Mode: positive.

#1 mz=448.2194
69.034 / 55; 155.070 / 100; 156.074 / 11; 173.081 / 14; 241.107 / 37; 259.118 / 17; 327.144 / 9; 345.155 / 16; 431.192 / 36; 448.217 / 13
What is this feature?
[M+NH4]+ of C20H30O10; best candidate, uncertain: CC1CC(=O)OC(C)CC(=O)OC(C)CC(=O)OC(C)CC(=O)OC(C)CC(=O)O1. Likely class: Carboxylic acids and derivatives. Confidence 0.52. RT = 9.9 min.
Ranked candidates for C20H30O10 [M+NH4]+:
  CC1CC(=O)OC(C)CC(=O)OC(C)CC(=O)OC(C)CC(=O)OC(C)CC(=O)O1 (0.52)
  none of these (0.48)
Assigned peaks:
  69.034 = C4H5O+
  155.070 = C8H11O3+
  173.081 = C8H13O4+
  241.107 = C12H17O5+
  259.118 = C12H19O6+
  327.144 = C16H23O7+
  345.155 = C16H25O8+
  431.192 = C20H31O10+ loss of NH3
  448.217 = C20H34NO10+ (precursor)

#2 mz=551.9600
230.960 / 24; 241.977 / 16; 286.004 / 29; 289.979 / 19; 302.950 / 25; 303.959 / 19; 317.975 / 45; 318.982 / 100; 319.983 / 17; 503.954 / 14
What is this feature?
Likely inorganic or metal-containing ion. Confidence 0.65. RT = 12.1 min

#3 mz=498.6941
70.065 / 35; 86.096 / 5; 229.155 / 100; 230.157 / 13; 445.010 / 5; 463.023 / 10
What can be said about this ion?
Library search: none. Formula: undetermined. Fragments with one fitting formula: 86.096 C5H12N+, 70.065 C4H8N+. RT = 10.9 min

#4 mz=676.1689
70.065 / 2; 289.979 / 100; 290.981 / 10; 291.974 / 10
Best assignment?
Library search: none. Tentative formulas, best first: C32H32ClN3NaO10+ 0.08. RT = 10.0 min

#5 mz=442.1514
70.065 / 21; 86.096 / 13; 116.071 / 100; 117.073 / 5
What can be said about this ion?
Ion formula probably C23H24NO8+. Confidence 0.68. RT = 10.3 min.
Assigned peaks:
  70.065 = C4H8N+
  86.096 = C5H12N+
  116.071 = C5H10NO2+

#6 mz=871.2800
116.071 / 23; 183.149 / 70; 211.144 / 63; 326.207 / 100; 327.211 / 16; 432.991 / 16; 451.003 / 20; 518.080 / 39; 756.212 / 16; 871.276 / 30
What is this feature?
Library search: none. Formula: undetermined. Fragments with one fitting formula: 116.071 C5H10NO2+. RT = 12.2 min

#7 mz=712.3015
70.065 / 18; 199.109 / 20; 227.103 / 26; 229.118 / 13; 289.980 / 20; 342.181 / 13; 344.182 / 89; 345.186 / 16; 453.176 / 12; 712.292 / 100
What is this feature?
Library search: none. Formula: undetermined. Fragments with one fitting formula: 70.065 C4H8N+. RT = 11.9 min

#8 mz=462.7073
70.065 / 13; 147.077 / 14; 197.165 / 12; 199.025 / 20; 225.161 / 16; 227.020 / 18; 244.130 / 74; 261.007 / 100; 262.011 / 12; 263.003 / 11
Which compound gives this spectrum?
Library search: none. Formula: undetermined. Fragments with one fitting formula: 147.077 C5H11N2O3+, 70.065 C4H8N+. RT = 10.2 min

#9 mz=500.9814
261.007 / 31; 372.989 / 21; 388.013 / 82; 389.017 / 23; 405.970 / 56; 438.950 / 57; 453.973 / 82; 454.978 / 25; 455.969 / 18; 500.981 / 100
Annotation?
Likely inorganic or metal-containing ion. Confidence 0.65. RT = 11.6 min

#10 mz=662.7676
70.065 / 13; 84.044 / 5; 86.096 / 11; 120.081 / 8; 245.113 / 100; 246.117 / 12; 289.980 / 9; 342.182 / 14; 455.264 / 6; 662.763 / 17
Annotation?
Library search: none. Formula: undetermined. Fragments with one fitting formula: 120.081 C8H10N+, 86.096 C5H12N+, 84.044 C4H6NO+, 70.065 C4H8N+. RT = 11.6 min

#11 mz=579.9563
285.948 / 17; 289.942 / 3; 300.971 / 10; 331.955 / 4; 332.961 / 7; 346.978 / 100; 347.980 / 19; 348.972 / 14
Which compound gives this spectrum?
Likely inorganic or metal-containing ion. Confidence 0.65. RT = 11.5 min

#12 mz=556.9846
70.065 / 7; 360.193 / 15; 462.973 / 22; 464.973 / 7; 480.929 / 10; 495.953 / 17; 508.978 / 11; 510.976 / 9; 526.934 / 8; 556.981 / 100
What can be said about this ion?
Likely inorganic or metal-containing ion. Confidence 0.65. RT = 10.6 min

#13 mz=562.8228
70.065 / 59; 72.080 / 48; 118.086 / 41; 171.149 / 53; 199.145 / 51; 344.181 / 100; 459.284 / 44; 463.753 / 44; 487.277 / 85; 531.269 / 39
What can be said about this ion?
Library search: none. Formula: undetermined. Fragments with one fitting formula: 171.149 C9H19N2O+, 118.086 C5H12NO2+, 72.080 C4H10N+, 70.065 C4H8N+. RT = 10.1 min

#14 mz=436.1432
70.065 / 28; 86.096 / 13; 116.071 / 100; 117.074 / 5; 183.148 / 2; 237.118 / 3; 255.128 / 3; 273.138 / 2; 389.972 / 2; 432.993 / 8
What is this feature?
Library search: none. Formula: undetermined. Fragments with one fitting formula: 116.071 C5H10NO2+, 86.096 C5H12N+, 70.065 C4H8N+. RT = 12.2 min

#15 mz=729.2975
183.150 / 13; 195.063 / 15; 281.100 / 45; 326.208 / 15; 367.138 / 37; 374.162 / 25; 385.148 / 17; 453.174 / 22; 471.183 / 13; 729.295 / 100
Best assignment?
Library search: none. Formula: undetermined. RT = 9.8 min

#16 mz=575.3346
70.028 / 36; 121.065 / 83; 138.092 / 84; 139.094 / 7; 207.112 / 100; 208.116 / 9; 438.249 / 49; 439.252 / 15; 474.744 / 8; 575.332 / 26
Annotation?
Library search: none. Formula: undetermined. Fragments with one fitting formula: 138.092 C8H12NO+, 121.065 C8H9O+, 70.028 C3H4NO+. RT = 11.0 min

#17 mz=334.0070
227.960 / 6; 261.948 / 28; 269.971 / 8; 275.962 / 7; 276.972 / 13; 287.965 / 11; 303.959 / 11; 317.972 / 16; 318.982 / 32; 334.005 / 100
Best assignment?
Likely inorganic or metal-containing ion. Confidence 0.80. RT = 11.1 min

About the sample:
Source: Burkholderia
Mass spectrometer: impact
Preparation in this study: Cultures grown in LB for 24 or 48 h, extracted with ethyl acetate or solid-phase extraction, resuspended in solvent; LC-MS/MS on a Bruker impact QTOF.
Strain: Burkholderia cenocepacia J2315
Medium: LB
Genotype: wild type
Extract: solid-phase extraction
Study: Burkholderia trimethoprim LB
